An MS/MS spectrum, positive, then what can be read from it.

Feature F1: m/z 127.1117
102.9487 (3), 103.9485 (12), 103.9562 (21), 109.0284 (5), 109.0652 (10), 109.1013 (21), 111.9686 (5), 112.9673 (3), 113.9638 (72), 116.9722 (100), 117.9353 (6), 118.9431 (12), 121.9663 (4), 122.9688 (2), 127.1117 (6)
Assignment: Small ions: 109.1013 C8H13+. RT 0.5 min.

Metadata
The study covers: Homo sapiens, Felis catus
Acquired on: qExactive
Extract: 70% methanol swab extract
Method: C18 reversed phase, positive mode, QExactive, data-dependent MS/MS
Project: Fermentation Festival Samples GNPS
Repository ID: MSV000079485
